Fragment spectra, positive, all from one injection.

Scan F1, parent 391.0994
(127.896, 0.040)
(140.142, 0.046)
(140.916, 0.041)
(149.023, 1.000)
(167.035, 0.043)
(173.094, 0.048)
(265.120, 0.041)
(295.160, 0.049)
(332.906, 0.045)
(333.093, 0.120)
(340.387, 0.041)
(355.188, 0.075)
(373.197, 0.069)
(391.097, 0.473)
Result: No confident match or formula. Retention 11.2 min.

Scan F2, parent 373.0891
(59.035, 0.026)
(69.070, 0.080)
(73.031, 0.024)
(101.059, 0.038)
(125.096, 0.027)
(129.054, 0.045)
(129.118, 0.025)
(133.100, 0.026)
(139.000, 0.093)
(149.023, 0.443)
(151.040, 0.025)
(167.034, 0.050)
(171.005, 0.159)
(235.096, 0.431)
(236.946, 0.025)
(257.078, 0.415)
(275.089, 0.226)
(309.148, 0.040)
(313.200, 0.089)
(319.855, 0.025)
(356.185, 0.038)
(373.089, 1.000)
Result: Tentatively CC(C)(COC(=O)C=CC(=O)O)COC(=O)c1cccc(C(=O)O)c1 or a related isomer (C17H18O8, [M+Na]+). Estimated probability 0.50. Retention 11.7 min.
Peak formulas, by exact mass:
  69.070: C5H9+
  101.059: C5H9O2+
  125.096: C8H13O+
  129.054: C6H9O3+
  133.100: C10H13+
  139.000: C4H4NaO4+
  149.023: C8H5O3+
  167.034: C8H7O4+
  235.096: C13H15O4+
  257.078: C13H14NaO4+
  275.089: C13H16NaO5+
  373.089: precursor
Structure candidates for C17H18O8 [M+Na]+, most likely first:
  CC(C)(COC(=O)C=CC(=O)O)COC(=O)c1ccccc1C(=O)O 16%
  CC(C)(COC(=O)C=CC(=O)O)COC(=O)c1ccc(C(=O)O)cc1 (in silico) 4%
  CC(C)(COC(=O)C=CC(=O)O)COC(=O)c1cccc(C(=O)O)c1 4%
  none of these 76%

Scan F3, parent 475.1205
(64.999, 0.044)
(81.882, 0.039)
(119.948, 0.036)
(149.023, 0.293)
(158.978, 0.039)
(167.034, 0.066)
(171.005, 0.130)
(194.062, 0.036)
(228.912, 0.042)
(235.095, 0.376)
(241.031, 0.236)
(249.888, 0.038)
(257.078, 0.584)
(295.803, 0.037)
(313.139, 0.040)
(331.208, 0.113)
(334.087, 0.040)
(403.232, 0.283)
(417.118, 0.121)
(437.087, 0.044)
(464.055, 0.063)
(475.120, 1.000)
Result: Likely formula C21H24O11 ([M+Na]+, ion C21H24NaO11+). Estimated probability 0.79. Retention 12.6 min.
Peak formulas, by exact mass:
  64.999: C2H2NaO+
  149.023: C8H5O3+
  158.978: CH3O9+
  167.034: C8H7O4+
  235.095: C13H15O4+
  241.031: C8H10NaO7+
  257.078: C13H14NaO4+
  417.118: C21H21O9+
  475.120: precursor

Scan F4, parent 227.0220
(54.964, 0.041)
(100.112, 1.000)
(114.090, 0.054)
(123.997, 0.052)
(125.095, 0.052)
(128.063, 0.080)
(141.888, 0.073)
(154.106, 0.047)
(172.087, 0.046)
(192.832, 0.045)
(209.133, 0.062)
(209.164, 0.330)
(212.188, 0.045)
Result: No annotation. Retention 17.4 min.

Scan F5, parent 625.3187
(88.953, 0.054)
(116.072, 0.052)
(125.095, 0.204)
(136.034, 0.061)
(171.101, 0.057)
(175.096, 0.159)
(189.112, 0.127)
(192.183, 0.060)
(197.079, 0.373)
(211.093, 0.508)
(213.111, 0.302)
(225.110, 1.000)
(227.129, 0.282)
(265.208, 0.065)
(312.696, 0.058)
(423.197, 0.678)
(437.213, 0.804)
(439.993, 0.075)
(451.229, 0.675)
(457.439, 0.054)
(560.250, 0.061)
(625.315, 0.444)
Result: Best ion formula, uncertain: C30H50NaO12+. Retention 18.0 min.
Peak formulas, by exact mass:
  125.095: C8H13O+
  171.101: C9H15O3+
  175.096: C8H15O4+
  189.112: C9H17O4+
  197.079: C8H14NaO4+
  211.093: C9H16NaO4+
  213.111: C11H17O4+
  225.110: C10H18NaO4+
  423.197: C20H32NaO8+
  437.213: C21H34NaO8+
  451.229: C22H36NaO8+
  625.315: precursor

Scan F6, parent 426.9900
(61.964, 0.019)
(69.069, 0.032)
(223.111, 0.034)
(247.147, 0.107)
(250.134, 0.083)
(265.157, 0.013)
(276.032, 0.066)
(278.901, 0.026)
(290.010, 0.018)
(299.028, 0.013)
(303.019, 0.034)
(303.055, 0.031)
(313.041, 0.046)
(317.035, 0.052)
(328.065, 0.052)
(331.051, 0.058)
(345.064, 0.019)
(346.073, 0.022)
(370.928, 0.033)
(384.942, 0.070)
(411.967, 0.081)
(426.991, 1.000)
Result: Precursor loses C3H6 to 384.942, C4H8 to 370.928. Low-mass fragments fit 69.069 C5H9+. Retention 20.4 min.

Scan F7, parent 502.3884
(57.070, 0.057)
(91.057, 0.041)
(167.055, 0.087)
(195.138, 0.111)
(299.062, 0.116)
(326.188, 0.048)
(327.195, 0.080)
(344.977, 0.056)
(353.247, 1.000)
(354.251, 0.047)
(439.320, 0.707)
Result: Tentative formulas, best first: C31H52NO4+ 0.50. Under C31H52NO4+: main product ions: 439.320 C29H43O3+, 195.138 C12H19O2+, 57.070 C4H9+. Retention 21.1 min.

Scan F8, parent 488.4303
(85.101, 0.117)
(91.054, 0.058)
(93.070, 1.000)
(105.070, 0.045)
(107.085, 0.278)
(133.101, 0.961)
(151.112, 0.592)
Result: Tentative formulas, best first: C28H58NO5+ 0.88. The first would be C28H54O5 as [M+NH4]+. Under C28H58NO5+: main product ions: 151.112 C10H15O+, 133.101 C10H13+, 107.085 C8H11+, 105.070 C8H9+, 93.070 C7H9+, 91.054 C7H7+, 85.101 C6H13+. Retention 21.5 min.

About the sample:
Source given for the study: environmental samples
Mass spectrometer: Q Exactive
Study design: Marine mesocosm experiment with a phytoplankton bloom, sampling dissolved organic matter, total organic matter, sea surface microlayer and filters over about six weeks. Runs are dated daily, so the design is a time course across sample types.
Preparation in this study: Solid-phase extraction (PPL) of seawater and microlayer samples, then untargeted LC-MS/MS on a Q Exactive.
Sample: setting: seaspray mesocosm; extract: solid-phase extraction (PPL); material: sea surface microlayer
Data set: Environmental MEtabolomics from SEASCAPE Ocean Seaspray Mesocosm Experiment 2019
